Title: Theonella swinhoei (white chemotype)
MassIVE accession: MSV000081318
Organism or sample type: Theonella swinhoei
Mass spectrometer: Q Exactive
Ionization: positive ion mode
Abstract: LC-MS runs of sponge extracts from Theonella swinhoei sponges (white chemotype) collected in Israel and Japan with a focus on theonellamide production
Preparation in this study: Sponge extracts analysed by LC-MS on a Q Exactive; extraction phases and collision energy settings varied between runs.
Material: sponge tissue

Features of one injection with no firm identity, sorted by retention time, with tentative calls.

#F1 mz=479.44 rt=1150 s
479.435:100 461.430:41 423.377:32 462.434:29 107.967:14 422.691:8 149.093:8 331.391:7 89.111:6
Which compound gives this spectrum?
Reads as siloxane background ion. This scan alone may not settle the call.

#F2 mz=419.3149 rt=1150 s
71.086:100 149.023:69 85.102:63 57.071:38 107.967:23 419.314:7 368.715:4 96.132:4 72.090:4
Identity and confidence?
Fragments with one fitting formula: 85.102 C6H13+, 71.086 C5H11+, 57.071 C4H9+. Formula: undetermined. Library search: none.

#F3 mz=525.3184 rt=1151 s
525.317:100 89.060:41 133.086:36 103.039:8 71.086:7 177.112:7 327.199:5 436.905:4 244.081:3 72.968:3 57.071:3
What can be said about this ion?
Fragments with one fitting formula: 103.039 C4H7O3+, 89.060 C4H9O2+, 71.086 C5H11+, 57.071 C4H9+. Formula: undetermined. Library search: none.
